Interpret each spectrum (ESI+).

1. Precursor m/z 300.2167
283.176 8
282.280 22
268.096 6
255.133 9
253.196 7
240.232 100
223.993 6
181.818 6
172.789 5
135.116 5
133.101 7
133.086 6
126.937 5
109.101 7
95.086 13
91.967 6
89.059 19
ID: Tentative composition C16H30NO4+. Observed at 109 s.
Assigned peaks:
  135.116: C10H15+
  133.101: C10H13+
  109.101: C8H13+
  95.086: C7H11+

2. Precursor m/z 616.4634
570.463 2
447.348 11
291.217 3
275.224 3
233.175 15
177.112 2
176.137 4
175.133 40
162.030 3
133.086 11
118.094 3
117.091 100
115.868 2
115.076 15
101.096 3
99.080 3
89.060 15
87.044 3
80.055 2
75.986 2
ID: [M+NH4]+ of C30H62O11; probably PPG (10), CC(O)COC(C)COC(C)COC(C)COC(C)COC(C)COC(C)COC(C)COC(C)COC(C)CO or a near isomer. Observed at 115 s.
Assigned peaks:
  233.175: C12H25O4+
  175.133: C9H19O3+
  133.086: C6H13O3+
  117.091: C6H13O2+
  115.076: C6H11O2+
  89.060: C4H9O2+
Chance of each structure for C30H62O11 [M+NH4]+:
  PPG (10), CC(O)COC(C)COC(C)COC(C)COC(C)COC(C)COC(C)COC(C)COC(C)COC(C)CO: 24%
  CC(O)COC(C)COC(C)COC(C)COC(C)COCC(C)OCC(C)OCC(C)OCC(C)OCC(C)O: 5%
  none of these: 71%

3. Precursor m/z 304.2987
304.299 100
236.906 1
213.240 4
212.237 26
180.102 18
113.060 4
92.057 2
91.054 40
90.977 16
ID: [M]+ of C21H38N; probably Benzododecinium, CCCCCCCCCCCC[N+](C)(C)Cc1ccccc1 or a near isomer. A better scan would help confirm this. Observed at 117 s.
Assigned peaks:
  304.299: C21H38N+ (precursor)
  212.237: C14H30N+ loss of C7H8
  91.054: C7H7+
Chance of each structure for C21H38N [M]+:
  Benzododecinium, CCCCCCCCCCCC[N+](C)(C)Cc1ccccc1: 86%
  none of these: 14%

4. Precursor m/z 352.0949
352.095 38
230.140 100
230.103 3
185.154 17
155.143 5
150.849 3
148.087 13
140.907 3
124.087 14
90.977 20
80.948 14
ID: Ion formula C18H19KNO4+; adduct and structure open. This ion alone may not settle the call. Much of the strong signal is not assigned to this ion. Observed at 120 s.

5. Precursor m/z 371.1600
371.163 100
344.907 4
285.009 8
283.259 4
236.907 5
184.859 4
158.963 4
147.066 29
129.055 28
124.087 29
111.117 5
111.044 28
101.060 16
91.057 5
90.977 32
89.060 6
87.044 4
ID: Low-mass fragments fit 111.117 C8H15+, 89.060 C4H9O2+, 87.044 C4H7O2+. Observed at 133 s.

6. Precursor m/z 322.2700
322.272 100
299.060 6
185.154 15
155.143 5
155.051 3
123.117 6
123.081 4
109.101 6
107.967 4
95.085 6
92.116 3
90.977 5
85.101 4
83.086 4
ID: Low-mass fragments fit 109.101 C8H13+, 95.085 C7H11+, 85.101 C6H13+, 83.086 C6H11+. Observed at 135 s.

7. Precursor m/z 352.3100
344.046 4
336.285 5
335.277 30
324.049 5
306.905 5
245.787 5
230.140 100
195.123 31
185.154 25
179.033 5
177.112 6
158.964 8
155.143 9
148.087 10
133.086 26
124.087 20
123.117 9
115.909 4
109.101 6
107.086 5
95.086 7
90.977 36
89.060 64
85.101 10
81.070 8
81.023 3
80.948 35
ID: Low-mass fragments fit 123.117 C9H15+, 109.101 C8H13+, 107.086 C8H11+, 95.086 C7H11+, 89.060 C4H9O2+, 85.101 C6H13+, 81.070 C6H9+. Observed at 135 s.

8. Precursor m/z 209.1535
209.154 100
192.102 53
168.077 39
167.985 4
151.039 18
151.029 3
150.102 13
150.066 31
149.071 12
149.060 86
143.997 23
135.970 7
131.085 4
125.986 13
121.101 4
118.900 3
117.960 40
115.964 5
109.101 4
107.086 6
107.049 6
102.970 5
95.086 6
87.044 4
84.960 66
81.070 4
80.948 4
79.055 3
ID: Tentative composition C13H21O2+. The call may need more than this one scan. Much of the strong signal is not assigned to this ion. Observed at 135 s.

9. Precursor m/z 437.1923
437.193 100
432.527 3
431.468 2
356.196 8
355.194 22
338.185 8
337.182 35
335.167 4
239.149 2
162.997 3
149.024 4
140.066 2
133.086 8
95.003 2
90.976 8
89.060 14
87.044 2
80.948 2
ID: Low-mass fragments fit 89.060 C4H9O2+, 87.044 C4H7O2+. Observed at 144 s.

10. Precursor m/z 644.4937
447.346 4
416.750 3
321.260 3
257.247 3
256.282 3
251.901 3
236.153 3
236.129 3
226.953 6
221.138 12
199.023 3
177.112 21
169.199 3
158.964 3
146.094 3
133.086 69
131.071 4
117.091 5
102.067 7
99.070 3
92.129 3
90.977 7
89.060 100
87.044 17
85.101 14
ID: [M+NH4]+ of C32H66O11; a weak lead is CCCCCCCCCCCCOCCOCCOCCOCCOCCOCCOCCOCCOCCOCCO or something close to it. Likely class: Organooxygen compounds. Observed at 148 s.
Assigned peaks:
  221.138: C10H21O5+
  177.112: C8H17O4+
  133.086: C6H13O3+
  117.091: C6H13O2+
  89.060: C4H9O2+
  87.044: C4H7O2+
  85.101: C6H13+
Chance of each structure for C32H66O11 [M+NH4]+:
  CCCCCCCCCCCCOCCOCCOCCOCCOCCOCCOCCOCCOCCOCCO: 64%
  CC(C)CC(C)CC(CC(C)C)OCCOCCOCCOCCOCCOCCOCCOCCOCCOCCO: 3%
  none of these: 33%

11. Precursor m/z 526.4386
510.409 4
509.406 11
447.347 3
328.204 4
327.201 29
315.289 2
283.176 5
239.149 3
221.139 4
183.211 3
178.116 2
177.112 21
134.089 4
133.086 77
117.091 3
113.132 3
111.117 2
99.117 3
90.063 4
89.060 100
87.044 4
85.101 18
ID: Low-mass fragments fit 89.060 C4H9O2+, 85.101 C6H13+. Observed at 151 s.

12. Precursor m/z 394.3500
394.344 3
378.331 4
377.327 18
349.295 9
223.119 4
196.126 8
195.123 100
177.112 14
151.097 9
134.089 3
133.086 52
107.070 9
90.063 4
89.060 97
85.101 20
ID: [M+NH4]+ of C21H44O5; a weak lead is 2-[2-[2-(2-tridecoxyethoxy)ethoxy]ethoxy]ethanol, CCCCCCCCCCCCCOCCOCCOCCOCCO or something close to it. Likely class: Organooxygen compounds. A better scan would help confirm this. Observed at 153 s.
Assigned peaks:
  377.327: C21H45O5+ loss of NH3
  349.295: C19H41O5+ loss of C2H7N
  195.123: C8H19O5+
  151.097: C6H15O4+
  107.070: C4H11O3+
  85.101: C6H13+
Chance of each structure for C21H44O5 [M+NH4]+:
  2-[2-[2-(2-tridecoxyethoxy)ethoxy]ethoxy]ethanol, CCCCCCCCCCCCCOCCOCCOCCOCCO: 54%
  none of these: 46%

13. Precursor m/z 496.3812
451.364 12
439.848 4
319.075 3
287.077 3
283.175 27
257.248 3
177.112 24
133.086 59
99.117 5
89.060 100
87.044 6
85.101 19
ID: Tentative composition C25H54NO8+. A better scan would help confirm this. Observed at 158 s.
Assigned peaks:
  451.364: C24H51O7+ loss of CH3NO
  283.175: C12H27O7+
  177.112: C8H17O4+
  133.086: C6H13O3+
  99.117: C7H15+
  89.060: C4H9O2+
  87.044: C4H7O2+
  85.101: C6H13+
Chance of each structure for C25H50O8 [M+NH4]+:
  CCCCCCCCCCCCOCCOCCOCCOCCOCCOCCOC=O (in silico): 10%
  none of these: 90%

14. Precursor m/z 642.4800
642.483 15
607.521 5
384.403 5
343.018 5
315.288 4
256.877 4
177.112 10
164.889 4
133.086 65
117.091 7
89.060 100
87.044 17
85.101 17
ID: Likely formula C32H64O11 ([M+NH4]+, ion C32H68NO11+). Observed at 162 s.
Assigned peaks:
  642.483: C32H68NO11+ (precursor)
  315.288: C19H39O3+
  177.112: C8H17O4+
  133.086: C6H13O3+
  117.091: C6H13O2+
  89.060: C4H9O2+
  87.044: C4H7O2+
  85.101: C6H13+
Chance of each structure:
  CCCCCCCCCCCCOCCOCCOCCOCCOCCOCCOCCOCCOCCC(=O)OC as [M+NH4]+: 14%
  CCCCCCCCCCCCOCCOCCOCCOCCOCCOCCOCCOCCOCCOC(C)=O as [M+NH4]+: 14%
  CCCCCCCCCCOCCOCCOCCOCCOCCOCCOCCOCCOCCOCCOCCN as [M+H]+: 6%
  CCCCCCCCCCCCCC(=O)OCCOCCOCCOCCOCCOCCOCCOCCOCCO as [M+NH4]+: 4%
  none of these: 62%

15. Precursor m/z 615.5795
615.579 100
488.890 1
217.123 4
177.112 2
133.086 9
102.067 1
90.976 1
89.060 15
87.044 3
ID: [M+Na]+ of C38H76N2O2; probably CCCCCCCCCCCCCCCCCC(=O)NCCNC(=O)CCCCCCCCCCCCCCCCC or a near isomer. Likely class: Fatty Acyls. This ion alone may not settle the call. Observed at 166 s.
Assigned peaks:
  615.579: C38H76N2NaO2+ (precursor)
  87.044: C4H7O2+

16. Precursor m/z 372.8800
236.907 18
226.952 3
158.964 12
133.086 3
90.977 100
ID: Likely inorganic or metal-containing ion. Observed at 171 s.

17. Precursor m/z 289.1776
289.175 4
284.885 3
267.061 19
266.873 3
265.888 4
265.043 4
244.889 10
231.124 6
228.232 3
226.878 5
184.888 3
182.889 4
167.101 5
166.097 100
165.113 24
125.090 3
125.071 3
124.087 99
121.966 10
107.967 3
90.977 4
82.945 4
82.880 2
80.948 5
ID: Unknown. Observed at 175 s.

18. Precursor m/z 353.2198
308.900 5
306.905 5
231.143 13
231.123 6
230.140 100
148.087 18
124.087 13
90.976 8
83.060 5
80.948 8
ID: Reads as magnesium adduct ion (MgC13H35N3O4S+). Observed at 179 s.

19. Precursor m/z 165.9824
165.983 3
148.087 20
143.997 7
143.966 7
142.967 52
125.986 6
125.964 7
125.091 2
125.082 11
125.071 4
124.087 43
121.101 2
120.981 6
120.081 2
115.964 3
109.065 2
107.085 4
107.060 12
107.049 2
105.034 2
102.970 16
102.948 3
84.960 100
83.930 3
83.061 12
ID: Likely inorganic or metal-containing ion. Observed at 183 s.

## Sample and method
MS platform: Q Exactive
Study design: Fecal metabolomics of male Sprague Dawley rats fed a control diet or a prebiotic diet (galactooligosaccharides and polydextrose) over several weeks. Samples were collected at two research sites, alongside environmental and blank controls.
This injection: run type: blank
Title: ONR RatStudy
